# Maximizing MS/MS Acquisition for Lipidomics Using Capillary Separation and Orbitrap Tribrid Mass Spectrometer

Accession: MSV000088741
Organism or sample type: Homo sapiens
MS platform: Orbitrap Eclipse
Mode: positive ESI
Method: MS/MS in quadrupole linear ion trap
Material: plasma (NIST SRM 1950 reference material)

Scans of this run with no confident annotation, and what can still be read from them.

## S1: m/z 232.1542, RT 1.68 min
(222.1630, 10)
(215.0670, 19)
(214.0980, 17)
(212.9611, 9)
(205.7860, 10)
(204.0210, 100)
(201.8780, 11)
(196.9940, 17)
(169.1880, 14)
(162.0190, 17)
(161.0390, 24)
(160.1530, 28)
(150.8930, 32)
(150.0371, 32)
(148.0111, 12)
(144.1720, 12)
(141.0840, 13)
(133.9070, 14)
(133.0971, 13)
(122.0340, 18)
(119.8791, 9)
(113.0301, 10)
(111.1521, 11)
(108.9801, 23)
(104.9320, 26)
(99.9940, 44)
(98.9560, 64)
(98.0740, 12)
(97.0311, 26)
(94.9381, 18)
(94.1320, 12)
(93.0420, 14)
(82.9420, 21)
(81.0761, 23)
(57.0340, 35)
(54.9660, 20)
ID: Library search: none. No confident formula.

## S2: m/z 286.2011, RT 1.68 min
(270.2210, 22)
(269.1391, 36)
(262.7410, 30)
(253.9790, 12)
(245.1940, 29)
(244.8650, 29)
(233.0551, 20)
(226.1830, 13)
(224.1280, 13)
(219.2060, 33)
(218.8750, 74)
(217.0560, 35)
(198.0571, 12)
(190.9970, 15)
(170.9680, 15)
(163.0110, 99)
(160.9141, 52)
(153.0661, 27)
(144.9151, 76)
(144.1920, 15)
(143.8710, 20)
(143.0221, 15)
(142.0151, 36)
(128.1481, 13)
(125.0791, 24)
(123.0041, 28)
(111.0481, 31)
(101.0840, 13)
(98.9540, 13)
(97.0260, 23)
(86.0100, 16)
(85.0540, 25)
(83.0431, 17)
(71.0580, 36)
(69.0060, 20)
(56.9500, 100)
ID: Tentative composition C15H28NO4+. Some main peaks are unassigned, so the spectrum may be mixed.

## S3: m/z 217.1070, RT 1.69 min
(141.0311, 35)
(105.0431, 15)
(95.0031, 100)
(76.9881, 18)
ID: Tentative composition C10H17O5+. This ion alone may not settle the call. Some main peaks are unassigned, so the spectrum may be mixed.
